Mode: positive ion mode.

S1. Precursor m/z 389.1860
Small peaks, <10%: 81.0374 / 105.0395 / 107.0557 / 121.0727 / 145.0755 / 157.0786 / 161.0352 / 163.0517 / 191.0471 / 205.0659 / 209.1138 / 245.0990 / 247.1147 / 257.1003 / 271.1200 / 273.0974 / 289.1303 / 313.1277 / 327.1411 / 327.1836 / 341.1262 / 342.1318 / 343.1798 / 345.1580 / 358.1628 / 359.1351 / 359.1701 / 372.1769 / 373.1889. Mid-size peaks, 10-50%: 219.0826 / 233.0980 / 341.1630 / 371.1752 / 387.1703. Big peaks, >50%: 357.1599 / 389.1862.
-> Best ion formula, uncertain: C24H25N2O3+. A better scan would help confirm this. RT 0.9 min.

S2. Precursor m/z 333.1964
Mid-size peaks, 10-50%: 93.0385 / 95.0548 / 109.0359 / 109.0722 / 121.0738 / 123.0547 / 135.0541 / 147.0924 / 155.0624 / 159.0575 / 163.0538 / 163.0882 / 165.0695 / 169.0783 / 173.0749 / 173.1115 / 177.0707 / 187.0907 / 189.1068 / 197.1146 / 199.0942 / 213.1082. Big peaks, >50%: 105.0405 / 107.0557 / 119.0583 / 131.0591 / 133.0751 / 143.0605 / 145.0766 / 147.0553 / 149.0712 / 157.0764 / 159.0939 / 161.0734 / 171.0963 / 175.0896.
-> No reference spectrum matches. No confident formula. Small ions: 157.0764 C10H9N2+, 143.0605 C9H7N2+. RT 1.1 min.

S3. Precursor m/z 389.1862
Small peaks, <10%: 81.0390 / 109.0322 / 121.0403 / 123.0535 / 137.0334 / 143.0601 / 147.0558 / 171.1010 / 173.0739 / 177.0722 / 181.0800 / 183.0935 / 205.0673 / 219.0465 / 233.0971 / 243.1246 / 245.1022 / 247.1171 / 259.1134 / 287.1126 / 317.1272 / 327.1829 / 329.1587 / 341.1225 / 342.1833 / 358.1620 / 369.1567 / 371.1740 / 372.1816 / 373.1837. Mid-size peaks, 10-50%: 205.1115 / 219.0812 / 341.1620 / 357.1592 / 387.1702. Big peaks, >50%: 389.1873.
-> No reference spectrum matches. No confident formula. Neutral losses: H2O to 371.1740, CH4O to 357.1592. Small ions: 143.0601 C9H7N2+. RT 1.0 min.

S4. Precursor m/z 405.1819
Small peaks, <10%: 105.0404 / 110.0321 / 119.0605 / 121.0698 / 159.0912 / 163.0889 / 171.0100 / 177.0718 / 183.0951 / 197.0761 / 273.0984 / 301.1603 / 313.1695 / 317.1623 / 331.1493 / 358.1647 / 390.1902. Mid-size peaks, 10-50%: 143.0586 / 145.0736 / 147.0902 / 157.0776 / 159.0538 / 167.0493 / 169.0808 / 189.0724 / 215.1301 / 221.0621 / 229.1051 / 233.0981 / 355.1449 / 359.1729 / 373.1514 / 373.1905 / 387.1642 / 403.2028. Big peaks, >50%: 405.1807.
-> Best ion formula, uncertain: C24H25N2O4+. A better scan would help confirm this. RT 1.1 min.

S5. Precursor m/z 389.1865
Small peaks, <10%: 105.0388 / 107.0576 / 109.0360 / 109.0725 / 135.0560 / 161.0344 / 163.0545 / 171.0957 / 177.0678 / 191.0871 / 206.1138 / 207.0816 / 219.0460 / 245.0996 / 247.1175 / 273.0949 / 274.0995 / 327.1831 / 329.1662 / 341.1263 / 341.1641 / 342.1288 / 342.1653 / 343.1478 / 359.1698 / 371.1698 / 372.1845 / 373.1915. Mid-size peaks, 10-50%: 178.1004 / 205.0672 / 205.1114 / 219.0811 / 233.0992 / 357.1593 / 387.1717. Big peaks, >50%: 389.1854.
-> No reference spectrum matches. No confident formula. Neutral losses: CH4O to 357.1593. Small ions: 163.0545 C13H7+. RT 1.0 min.

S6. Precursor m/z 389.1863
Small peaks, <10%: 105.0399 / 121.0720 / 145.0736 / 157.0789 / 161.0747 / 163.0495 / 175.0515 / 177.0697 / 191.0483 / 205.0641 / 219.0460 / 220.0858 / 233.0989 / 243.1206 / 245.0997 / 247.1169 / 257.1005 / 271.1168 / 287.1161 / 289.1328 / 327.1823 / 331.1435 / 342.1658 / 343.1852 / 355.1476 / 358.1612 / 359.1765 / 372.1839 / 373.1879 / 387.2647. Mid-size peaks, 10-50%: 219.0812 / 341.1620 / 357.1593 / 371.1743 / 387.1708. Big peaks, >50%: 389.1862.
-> Best ion formula, uncertain: C24H25N2O3+. RT 1.0 min.

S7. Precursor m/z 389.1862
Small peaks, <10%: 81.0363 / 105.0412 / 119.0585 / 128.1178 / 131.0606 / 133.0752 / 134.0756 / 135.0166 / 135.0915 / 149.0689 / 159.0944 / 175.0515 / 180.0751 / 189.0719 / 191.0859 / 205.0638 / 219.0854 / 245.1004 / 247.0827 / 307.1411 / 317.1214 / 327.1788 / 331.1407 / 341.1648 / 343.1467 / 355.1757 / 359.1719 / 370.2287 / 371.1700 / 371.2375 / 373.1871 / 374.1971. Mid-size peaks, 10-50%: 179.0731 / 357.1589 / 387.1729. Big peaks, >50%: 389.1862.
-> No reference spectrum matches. No confident formula. Neutral losses: CH4O to 357.1589. Small ions: 135.0915 C8H11N2+, 131.0606 C8H7N2+, 128.1178 C6H14N3+. RT 0.9 min.

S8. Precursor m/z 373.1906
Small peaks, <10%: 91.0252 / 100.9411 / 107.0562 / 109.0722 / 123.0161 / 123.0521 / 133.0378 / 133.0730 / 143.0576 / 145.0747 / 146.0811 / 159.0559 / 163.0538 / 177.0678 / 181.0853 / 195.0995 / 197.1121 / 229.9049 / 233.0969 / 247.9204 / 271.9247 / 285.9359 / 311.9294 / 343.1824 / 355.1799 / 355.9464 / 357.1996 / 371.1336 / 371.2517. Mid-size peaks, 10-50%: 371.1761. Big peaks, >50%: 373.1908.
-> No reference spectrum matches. Formula candidates: C24H25N2O2+ 0.30. Neutral losses: H2O to 355.1799. Small ions: 146.0811 C6H12NO3+. RT 0.9 min.

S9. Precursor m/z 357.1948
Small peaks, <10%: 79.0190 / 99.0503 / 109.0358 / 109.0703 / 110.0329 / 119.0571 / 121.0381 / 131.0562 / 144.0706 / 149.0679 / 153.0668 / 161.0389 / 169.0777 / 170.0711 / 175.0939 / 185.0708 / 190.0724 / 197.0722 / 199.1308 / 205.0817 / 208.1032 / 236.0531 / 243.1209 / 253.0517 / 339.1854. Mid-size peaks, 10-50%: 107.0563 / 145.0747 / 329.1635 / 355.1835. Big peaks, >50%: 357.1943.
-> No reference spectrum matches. No confident formula. Neutral losses: C2H4 to 329.1635. RT 1.1 min.

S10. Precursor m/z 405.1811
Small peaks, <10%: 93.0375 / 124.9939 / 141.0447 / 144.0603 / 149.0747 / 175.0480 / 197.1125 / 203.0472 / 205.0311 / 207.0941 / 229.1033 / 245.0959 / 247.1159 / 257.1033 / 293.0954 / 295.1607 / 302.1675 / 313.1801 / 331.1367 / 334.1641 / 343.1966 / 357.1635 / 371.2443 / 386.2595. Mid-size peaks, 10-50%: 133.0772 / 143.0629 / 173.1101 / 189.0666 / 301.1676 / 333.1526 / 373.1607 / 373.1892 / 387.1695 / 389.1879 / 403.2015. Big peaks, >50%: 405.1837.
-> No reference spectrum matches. No confident formula. Neutral losses: H2O to 387.1695. Small ions: 141.0447 C9H5N2+. RT 1.1 min.

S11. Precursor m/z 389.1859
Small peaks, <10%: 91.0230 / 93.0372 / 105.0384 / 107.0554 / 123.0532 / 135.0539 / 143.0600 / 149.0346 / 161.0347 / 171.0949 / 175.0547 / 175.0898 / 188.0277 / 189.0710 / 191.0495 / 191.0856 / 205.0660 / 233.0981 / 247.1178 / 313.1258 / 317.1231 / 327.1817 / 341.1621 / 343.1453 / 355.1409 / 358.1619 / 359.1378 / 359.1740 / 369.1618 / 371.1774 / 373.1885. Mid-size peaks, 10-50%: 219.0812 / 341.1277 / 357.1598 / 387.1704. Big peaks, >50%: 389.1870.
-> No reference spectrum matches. Formula candidates: C24H25N2O3+ 0.35. Neutral losses: CH2O to 359.1740, CH4O to 357.1598. Small ions: 143.0600 C9H7N2+. RT 0.9 min.

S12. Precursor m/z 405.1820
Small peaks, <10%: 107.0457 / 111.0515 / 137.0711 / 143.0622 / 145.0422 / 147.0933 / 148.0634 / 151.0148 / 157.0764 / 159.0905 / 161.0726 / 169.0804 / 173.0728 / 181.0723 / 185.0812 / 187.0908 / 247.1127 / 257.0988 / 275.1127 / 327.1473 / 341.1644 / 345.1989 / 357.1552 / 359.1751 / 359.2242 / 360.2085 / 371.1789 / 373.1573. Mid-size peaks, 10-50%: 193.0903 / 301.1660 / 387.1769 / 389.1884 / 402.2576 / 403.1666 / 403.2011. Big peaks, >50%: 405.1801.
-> Best ion formula, uncertain: C24H25N2O4+. A better scan would help confirm this. RT 0.9 min.

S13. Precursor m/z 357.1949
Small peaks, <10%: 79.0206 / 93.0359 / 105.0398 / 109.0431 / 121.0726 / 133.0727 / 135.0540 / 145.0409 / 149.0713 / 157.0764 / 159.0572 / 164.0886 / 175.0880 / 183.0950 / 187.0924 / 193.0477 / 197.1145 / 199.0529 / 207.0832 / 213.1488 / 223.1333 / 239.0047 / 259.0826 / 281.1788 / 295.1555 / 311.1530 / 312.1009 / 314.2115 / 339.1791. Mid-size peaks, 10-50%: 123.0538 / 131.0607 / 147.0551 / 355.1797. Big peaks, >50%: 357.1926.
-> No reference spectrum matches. No confident formula. Neutral losses: C2H6O to 311.1530. Small ions: 157.0764 C10H9N2+, 131.0607 C8H7N2+. RT 1.1 min.

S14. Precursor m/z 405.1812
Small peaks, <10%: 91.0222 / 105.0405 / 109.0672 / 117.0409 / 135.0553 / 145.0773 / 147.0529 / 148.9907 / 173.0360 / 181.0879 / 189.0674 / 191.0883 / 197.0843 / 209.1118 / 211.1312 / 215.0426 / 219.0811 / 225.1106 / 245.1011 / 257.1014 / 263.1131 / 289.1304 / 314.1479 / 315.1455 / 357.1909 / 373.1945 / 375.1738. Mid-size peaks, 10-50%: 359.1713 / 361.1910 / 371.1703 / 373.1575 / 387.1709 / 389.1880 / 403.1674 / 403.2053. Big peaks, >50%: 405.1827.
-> Best ion formula, uncertain: C24H25N2O4+. A better scan would help confirm this. RT 1.1 min.

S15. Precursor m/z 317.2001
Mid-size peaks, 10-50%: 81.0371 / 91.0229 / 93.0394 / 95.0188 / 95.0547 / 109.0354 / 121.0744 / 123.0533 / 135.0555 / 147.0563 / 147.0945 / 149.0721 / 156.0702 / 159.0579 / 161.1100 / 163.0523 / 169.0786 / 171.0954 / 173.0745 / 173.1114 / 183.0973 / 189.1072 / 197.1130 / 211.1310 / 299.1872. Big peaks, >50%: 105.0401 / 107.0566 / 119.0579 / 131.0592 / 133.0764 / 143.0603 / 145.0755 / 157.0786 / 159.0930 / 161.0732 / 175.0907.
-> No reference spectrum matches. No confident formula. Small ions: 143.0603 C9H7N2+, 133.0764 C8H9N2+. RT 0.8 min.

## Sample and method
Source: Sarcophyton trocheliophorum
Mass spectrometer: maXis
Preparation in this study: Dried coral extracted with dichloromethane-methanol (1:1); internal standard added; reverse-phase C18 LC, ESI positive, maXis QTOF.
Material: soft coral tissue, dried
Latitude and longitude as deposited: 7.31 N, 134.52 E
Method: C18 reverse phase, ESI positive, maXis
Extract: dichloromethane-methanol (1:1)
Project: Sarcophyton coral samples from Palau
Tags: coral
